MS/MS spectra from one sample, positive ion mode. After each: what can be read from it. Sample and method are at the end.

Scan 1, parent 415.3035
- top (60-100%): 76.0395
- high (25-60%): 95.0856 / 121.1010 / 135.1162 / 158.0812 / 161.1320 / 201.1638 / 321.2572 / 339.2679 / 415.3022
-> Ion formula probably C26H40NO3+. The selected precursor is its M+1 isotope peak. Confidence 0.81. Eluted at 4.5 min.

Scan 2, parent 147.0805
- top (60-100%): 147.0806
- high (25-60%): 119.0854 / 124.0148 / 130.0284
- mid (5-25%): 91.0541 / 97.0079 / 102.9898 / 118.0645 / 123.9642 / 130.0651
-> The ion is C10H11O+. Eluted at 3.1 min.

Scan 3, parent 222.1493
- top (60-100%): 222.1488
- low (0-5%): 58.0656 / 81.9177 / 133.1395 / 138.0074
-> Ion formula probably C13H20NO2+. A better scan would help confirm this. Eluted at 3.1 min.

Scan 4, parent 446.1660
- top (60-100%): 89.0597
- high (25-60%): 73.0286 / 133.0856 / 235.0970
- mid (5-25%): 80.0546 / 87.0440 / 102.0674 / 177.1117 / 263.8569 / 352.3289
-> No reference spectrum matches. Ranked ion formulas (unconfirmed): C19H28NO11+ (score 0.53, explains 58%). The first would be C19H24O11 as [M+NH4]+. Assuming C19H28NO11+: fragments: 235.0970 C13H15O4+, 177.1117 C8H17O4+, 133.0856 C6H13O3+, 89.0597 C4H9O2+, 87.0440 C4H7O2+, 73.0286 C3H5O2+. Eluted at 3.4 min.

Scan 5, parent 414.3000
- top (60-100%): 414.2998 [C26H40NO3+ (precursor)]
- high (25-60%): 76.0394 [C2H6NO2+] / 215.1795 [C16H23+ (loss of C10H17NO3)] / 321.2583 [C24H33+ (loss of C2H7NO3)] / 339.2694
- mid (5-25%): 107.0856 [C8H11+] / 135.1162 [C10H15+] / 158.0812 [C7H12NO3+] / 159.1168 [C12H15+] / 211.1474 [C16H19+]
-> The ion is C26H40NO3+. Confidence 1.00. Eluted at 5.2 min.

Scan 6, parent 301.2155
- top (60-100%): 147.0802 [C10H11O+ (loss of C10H18O)]
- high (25-60%): 133.0646 [C9H9O+ (loss of C11H20O)] / 301.2163 [C20H29O2+ (precursor)]
- mid (5-25%): 81.0699 [C6H9+] / 107.0488 [C7H7O+ (loss of C13H22O)] / 112.0993 / 116.0546 / 121.1007 [C9H13+ (loss of C11H16O2)] / 161.0958 [C11H13O+ (loss of C9H16O)] / 279.8603
-> Ion formula probably C20H29O2+. Confidence 0.83. Eluted at 4.9 min.
Ranked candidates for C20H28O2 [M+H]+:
- CC1CC2(C)C(O)CCC2C2C(C)Cc3cc(O)ccc3C12: 0.06
- CC12CCC3(C)c4ccc(O)cc4CCC3(C)C1CCC2O: 0.06
- Spruceanol, C=Cc1c(C)c(O)cc2c1CCC1C2(C)CCC(O)C1(C)C: 0.05
- COC1CCC2C1(C)CCC1c3ccc(O)cc3CCC12C: 0.04
- none of these: 0.79

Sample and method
Organism or sample type: Homo sapiens
Acquired on: Q Exactive
Sample metadata: clinical group: sleep deprivation; material: blood plasma; extract: methanol-water (4:1); method: C18 positive mode Q Exactive; time: Visit1; sampling clock time: 11:15
Study: ONR Primary - Human-Plasma
